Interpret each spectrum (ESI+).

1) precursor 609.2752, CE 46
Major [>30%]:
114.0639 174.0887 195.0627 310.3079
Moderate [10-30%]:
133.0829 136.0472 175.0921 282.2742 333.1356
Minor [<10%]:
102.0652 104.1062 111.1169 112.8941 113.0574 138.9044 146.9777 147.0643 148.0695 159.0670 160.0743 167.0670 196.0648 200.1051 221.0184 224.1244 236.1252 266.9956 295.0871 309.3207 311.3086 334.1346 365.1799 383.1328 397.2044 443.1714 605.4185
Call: The ion is C33H41N2O9+. A better scan would help confirm this. RT 210 s.

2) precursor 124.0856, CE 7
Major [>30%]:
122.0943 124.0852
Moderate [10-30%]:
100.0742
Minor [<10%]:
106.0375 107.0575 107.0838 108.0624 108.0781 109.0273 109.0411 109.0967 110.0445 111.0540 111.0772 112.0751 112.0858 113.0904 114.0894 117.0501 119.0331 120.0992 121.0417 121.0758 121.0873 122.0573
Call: Ion formula probably C6H10N3+. This spectrum alone may not be enough to confirm it. RT 210 s.

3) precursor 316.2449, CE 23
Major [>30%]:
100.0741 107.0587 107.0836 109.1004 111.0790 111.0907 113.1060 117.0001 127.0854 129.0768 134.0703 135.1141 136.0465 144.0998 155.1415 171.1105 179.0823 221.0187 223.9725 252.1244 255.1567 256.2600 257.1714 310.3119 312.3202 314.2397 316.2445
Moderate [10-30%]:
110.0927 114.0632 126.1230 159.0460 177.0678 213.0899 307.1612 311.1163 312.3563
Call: Ion formula probably C17H34NO4+. A better scan would help confirm this. Some main peaks are unassigned, so the spectrum may be mixed. RT 211 s.

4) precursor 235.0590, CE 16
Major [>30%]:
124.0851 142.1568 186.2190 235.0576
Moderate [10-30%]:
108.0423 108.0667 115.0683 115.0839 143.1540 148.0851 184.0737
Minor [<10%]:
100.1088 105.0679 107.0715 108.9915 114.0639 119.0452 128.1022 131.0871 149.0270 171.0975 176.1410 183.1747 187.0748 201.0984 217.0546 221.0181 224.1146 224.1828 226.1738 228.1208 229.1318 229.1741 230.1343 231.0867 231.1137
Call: Low-mass fragments fit 124.0851 C6H10N3+. RT 212 s.

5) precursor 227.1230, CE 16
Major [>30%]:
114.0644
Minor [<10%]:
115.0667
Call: Ion formula probably C8H15N6O2+. RT 213 s.
Annotated peaks: 114.0644 C4H8N3O+

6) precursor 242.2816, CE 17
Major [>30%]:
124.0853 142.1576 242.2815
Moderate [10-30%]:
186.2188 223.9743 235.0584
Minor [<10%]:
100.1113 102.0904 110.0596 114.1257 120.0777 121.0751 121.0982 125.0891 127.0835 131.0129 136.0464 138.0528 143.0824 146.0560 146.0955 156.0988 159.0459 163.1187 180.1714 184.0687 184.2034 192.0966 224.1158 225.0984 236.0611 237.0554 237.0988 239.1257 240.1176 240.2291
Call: Ion formula probably C16H36N+. RT 213 s.

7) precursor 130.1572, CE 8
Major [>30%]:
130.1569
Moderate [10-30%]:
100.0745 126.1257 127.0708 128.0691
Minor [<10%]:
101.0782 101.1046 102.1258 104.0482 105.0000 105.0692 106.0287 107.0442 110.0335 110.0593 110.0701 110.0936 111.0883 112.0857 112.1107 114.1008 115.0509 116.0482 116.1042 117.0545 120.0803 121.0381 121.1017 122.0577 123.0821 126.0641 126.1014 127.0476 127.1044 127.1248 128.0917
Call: Unassigned. RT 213 s.

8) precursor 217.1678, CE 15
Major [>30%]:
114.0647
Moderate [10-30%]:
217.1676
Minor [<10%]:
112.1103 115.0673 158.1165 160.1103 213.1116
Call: Low-mass fragments fit 160.1103 C11H14N+. RT 214 s.

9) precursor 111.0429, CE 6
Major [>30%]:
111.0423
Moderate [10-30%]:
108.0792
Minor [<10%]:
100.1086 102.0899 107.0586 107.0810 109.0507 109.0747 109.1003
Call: The ion is C6H7O2+. Possibly formed in the source. RT 214 s.

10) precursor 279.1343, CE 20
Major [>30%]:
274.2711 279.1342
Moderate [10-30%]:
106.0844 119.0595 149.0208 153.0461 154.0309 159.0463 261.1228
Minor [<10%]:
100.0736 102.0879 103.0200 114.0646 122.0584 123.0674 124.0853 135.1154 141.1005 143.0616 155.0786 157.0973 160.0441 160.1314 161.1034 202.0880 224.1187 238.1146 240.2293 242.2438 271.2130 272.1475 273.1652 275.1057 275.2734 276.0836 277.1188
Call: Mass differences fit H2O to 261.1228. Low-mass fragments fit 135.1154 C10H15+, 124.0853 C6H10N3+, 119.0595 C7H7N2+. RT 214 s.

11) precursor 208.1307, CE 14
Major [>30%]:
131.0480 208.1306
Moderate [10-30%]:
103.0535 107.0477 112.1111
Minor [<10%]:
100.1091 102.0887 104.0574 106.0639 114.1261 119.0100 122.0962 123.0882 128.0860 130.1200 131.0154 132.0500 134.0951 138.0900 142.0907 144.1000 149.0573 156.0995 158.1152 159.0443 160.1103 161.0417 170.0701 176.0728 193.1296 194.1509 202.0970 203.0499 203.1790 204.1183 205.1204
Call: The ion is C12H18NO2+. A better scan would help confirm this. RT 216 s.
Annotated peaks: 208.1306 C12H18NO2+ precursor; 160.1103 C11H14N+ loss of CH4O2; 144.1000 C7H14NO2+ loss of C5H4; 138.0900 C8H12NO+ loss of C4H6O; 134.0951 C9H12N+ loss of C3H6O2; 131.0480 C9H7O+ loss of C3H11NO; 112.1111 C7H14N+ loss of C5H4O2; 107.0477 C7H7O+; 103.0535 C8H7+

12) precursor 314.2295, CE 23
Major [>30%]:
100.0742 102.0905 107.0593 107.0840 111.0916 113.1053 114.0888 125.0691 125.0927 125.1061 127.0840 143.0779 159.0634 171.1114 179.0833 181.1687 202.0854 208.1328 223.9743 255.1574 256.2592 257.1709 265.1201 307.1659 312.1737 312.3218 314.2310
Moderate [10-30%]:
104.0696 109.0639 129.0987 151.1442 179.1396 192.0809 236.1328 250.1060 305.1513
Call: Ion formula probably C17H32NO4+. A better scan would help confirm this. Some main peaks are unassigned, so the spectrum may be mixed. RT 217 s.

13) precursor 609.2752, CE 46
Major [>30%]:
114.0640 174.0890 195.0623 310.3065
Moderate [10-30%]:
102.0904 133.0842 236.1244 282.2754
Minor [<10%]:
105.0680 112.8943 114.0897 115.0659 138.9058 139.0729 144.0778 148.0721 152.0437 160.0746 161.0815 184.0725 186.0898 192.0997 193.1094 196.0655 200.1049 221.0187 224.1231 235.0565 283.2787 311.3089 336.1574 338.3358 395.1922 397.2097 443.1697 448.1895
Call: The ion is C33H41N2O9+. RT 217 s.

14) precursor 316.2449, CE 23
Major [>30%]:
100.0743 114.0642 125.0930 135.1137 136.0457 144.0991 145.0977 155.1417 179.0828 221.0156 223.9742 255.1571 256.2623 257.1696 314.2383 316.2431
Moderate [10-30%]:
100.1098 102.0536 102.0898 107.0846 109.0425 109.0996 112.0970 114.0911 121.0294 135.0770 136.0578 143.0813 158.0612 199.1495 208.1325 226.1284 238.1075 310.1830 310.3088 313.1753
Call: Low-mass fragments fit 114.0911 C6H12NO+, 109.0996 C8H13+, 107.0846 C8H11+, 102.0536 C4H8NO2+. RT 218 s.

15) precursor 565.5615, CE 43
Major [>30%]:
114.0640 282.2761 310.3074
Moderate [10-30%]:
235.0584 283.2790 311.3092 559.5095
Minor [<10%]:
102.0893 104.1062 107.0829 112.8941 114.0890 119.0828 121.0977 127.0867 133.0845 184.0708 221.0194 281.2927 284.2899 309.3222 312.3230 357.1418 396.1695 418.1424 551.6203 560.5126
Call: [M+H]+ of C36H72N2O2; a weak lead is N-[2-(hexadecanoylamino)ethyl]octadecanamide, CCCCCCCCCCCCCCCCCC(=O)NCCNC(=O)CCCCCCCCCCCCCCC or something close to it. Likely class: Fatty Acyls. RT 219 s.
Structure candidates for C36H72N2O2 [M+H]+, most likely first: 0.63 N-[2-(hexadecanoylamino)ethyl]octadecanamide, CCCCCCCCCCCCCCCCCC(=O)NCCNC(=O)CCCCCCCCCCCCCCC; 0.37 something else
Annotated peaks: 310.3074 C20H40NO+; 309.3222 C20H41N2+; 282.2761 C18H36NO+; 281.2927 C18H37N2+; 104.1062 C5H14NO+

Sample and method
Species: Homo sapiens
Mass spectrometer: Agilent 6550 QTOF
Material: follicular fluid
Method: HILIC positive mode
Sample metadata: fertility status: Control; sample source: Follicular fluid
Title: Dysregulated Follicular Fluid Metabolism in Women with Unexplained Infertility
